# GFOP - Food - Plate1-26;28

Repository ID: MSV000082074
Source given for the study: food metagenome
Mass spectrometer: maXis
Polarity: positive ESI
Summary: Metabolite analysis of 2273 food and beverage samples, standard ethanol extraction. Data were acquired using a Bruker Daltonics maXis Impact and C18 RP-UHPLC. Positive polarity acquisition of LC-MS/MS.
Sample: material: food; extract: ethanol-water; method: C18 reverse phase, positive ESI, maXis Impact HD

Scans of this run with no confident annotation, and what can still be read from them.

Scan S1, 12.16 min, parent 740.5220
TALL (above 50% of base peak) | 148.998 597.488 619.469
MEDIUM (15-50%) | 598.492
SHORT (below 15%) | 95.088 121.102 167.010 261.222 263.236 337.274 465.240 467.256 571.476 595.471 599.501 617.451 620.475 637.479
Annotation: Ion formula probably C41H75NO8P+.

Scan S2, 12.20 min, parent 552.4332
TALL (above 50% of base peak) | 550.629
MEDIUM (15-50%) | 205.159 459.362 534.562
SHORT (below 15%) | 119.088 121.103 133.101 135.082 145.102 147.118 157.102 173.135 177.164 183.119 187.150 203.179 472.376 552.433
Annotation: By mass alone: 157.102 C12H13+, 147.118 C11H15+, 145.102 C11H13+.

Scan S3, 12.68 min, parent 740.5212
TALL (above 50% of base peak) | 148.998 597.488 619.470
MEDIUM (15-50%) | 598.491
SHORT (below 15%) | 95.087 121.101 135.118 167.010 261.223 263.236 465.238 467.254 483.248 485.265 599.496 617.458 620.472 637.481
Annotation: Ion formula probably C41H75NO8P+.
